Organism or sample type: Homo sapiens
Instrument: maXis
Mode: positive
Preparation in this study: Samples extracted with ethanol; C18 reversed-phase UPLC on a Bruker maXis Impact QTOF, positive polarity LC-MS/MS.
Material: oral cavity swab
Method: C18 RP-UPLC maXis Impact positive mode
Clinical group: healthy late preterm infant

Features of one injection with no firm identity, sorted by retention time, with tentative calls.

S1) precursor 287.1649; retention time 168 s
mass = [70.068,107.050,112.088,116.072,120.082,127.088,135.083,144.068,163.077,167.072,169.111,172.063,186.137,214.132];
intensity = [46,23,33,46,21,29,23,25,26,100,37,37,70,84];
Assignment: Low-mass fragments fit 116.072 C5H10NO2+. Formula: undetermined. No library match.

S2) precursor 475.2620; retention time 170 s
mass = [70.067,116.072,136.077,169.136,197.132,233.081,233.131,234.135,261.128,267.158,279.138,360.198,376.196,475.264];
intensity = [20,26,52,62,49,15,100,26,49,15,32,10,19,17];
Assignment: Low-mass fragments fit 116.072 C5H10NO2+, 70.067 C4H8N+. Formula: undetermined. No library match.

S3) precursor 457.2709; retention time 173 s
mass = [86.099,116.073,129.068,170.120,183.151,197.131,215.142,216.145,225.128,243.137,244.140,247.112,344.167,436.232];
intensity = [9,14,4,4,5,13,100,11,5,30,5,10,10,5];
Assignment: Best ion formula, uncertain: C21H37N4O7+. This scan alone may not settle the call.
Peak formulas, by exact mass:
  m/z 170.120 C9H16NO2+
  m/z 183.151 C10H19N2O+
  m/z 225.128 C16H17O+
  m/z 247.112 C18H15O+

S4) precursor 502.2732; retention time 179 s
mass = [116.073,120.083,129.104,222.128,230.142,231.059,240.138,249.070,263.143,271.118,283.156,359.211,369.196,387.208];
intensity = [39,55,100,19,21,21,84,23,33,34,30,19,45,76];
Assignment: Low-mass fragments fit 129.104 C6H13N2O+. Formula: undetermined. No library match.

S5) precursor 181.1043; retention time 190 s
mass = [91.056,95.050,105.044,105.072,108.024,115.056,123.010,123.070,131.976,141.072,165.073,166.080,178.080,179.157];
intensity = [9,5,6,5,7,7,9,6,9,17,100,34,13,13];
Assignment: Ranked ion formulas (unconfirmed): C11H17S+ (50% of fragment height). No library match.

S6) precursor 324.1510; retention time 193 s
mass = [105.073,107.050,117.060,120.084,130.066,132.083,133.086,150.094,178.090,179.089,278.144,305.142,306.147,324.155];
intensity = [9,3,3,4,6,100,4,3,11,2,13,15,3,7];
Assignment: Neutral losses: CH2O2 to 278.144. Low-mass fragments fit 130.066 C9H8N+. Formula: undetermined. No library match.

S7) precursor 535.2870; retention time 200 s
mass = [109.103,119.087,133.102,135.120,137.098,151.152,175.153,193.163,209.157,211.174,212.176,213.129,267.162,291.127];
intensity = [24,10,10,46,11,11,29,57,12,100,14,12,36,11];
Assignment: Low-mass fragments fit 137.098 C9H13O+, 109.103 C8H13+. Formula: undetermined. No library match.

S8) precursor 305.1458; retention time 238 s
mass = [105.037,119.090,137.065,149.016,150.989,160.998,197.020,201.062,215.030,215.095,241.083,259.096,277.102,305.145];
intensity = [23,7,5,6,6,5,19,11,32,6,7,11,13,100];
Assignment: Formula: undetermined. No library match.

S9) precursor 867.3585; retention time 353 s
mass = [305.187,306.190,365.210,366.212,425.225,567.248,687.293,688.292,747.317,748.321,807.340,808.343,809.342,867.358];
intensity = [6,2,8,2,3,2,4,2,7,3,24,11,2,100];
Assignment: Neutral losses: C2H4O2 to 807.340, C6H12O6 to 687.293. Formula: undetermined. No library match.

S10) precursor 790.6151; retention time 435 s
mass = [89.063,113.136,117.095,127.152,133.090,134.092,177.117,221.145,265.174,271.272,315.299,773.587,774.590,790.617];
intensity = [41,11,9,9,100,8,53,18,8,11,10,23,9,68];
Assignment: Neutral losses: NH3 to 773.587. Formula: undetermined. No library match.

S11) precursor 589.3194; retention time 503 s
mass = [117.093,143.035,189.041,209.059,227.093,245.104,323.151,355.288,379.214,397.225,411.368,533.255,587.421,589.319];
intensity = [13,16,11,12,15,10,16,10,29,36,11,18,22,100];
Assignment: Neutral losses: C4H8 to 533.255. Low-mass fragments fit 117.093 C6H13O2+. Formula: undetermined. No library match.

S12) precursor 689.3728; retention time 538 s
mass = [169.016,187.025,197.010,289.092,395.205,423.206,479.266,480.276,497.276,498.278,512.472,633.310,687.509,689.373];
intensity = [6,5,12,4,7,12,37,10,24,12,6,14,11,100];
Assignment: Neutral losses: C4H8 to 633.310. Formula: undetermined. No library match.
